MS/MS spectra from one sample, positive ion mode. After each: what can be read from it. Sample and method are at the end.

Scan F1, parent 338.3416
strong (>30%): 338.3437 [C22H44NO+ precursor]
medium (5-30%): 321.3139 [C22H41O+ loss of NH3] 303.3053 [C22H39+ loss of H2O + NH3] 125.1337 97.0996
weak (<5%): 191.1754 177.1645 [C13H21+ loss of C9H23NO] 114.0939 109.1011 [C8H13+] 100.0765 [C5H10NO+]
Result: Tentatively the lipid FA 22:1 amide (C22H43NO, [M+H]+). Observed at 8.8 min.

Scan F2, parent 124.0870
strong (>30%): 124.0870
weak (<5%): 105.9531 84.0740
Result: Best ion formula, uncertain: C6H10N3+. This scan alone may not settle the call. Observed at 8.9 min.

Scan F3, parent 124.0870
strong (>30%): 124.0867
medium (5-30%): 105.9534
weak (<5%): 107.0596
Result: Ion formula C6H10N3+; adduct and structure open. This scan alone may not settle the call. Observed at 8.9 min.

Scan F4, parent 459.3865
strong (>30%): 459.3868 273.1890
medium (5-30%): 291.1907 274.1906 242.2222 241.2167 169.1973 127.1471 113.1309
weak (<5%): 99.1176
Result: By mass alone: 127.1471 C9H19+, 99.1176 C7H15+. Observed at 9.0 min.

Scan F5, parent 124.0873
strong (>30%): 124.0867 [C6H10N3+ precursor]
weak (<5%): 97.0767 [C5H9N2+ loss of HCN] 92.9338
Result: Likely formula C6H9N3 ([M+H]+, ion C6H10N3+). This scan alone may not settle the call. Observed at 9.0 min.
Candidates for C6H9N3 [M+H]+, with the chance of each: 3,3'-Iminobispropanenitrile, N#CCCNCCC#N 0.21; 2,5-dimethylpyrimidin-4-amine, Cc1ncc(C)c(N)n1 0.06; 2-piperazin-2-ylideneacetonitrile, N#CC=C1CNCCN1 0.03; other 0.70

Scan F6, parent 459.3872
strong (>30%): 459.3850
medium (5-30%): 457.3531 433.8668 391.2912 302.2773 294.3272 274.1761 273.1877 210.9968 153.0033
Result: Best ion formula, uncertain: C27H55O3S+. This scan alone may not settle the call. Observed at 9.0 min.

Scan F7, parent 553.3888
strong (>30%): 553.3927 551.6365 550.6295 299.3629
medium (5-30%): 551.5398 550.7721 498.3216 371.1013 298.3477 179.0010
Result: Best ion formula, uncertain: C33H54NaO5+. This scan alone may not settle the call. Much of the strong signal is not assigned to this ion. Observed at 9.0 min.

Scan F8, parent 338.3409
strong (>30%): 338.3416 [C22H44NO+ precursor]
medium (5-30%): 321.3137 [C22H41O+ loss of NH3] 303.3027 [C22H39+ loss of H2O + NH3]
weak (<5%): 322.3163 296.3392 240.2765 182.1865 156.1401 137.1316 [C10H17+] 97.1016 [C7H13+]
Result: Probably FA 22:1 amide, C22H43NO, as [M+H]+. Observed at 9.0 min.

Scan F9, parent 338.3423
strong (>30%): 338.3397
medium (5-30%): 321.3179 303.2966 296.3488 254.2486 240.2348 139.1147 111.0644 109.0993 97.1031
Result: Likely formula C22H43NO ([M+H]+, ion C22H44NO+). Observed at 9.1 min.

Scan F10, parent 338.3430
strong (>30%): 338.3417 [C22H44NO+ precursor]
medium (5-30%): 321.3143 [C22H41O+ loss of NH3]
weak (<5%): 228.1368 221.2274 [C16H29+ loss of C6H15NO] 177.1644 [C13H21+ loss of C9H23NO] 149.1323 [C11H17+ loss of C11H27NO] 128.1032 111.1228 100.0634 83.0699
Result: Likely formula C22H43NO ([M+H]+, ion C22H44NO+). Observed at 9.2 min.

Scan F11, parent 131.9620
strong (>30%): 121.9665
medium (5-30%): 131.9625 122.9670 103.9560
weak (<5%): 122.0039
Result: Likely inorganic or metal-containing ion. Observed at 9.2 min.

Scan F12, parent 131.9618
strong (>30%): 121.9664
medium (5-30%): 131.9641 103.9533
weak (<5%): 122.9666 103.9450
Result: Likely inorganic or metal-containing ion. Observed at 9.2 min.

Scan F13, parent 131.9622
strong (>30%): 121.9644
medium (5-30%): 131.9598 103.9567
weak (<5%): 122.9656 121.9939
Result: Likely inorganic or metal-containing ion. Observed at 9.2 min.

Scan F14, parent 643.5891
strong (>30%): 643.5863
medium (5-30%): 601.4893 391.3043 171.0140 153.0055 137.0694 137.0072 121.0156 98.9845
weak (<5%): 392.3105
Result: Unknown. Observed at 9.3 min.

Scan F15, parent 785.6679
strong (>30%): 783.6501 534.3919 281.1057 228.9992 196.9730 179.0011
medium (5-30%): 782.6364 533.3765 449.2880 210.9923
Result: Best ion formula, uncertain: C50H89O6+. This scan alone may not settle the call. Much of the strong signal is not assigned to this ion. Observed at 9.5 min.

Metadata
Organism or sample type: Homo sapiens
Instrument: maXis
Study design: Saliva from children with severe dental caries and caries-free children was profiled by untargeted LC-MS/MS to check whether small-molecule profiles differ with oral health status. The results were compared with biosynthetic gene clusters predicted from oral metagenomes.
Extract: methanol-water (4:1)
Material: saliva
Method: C18 reverse phase, ESI positive, maXis
Title: Children Saliva
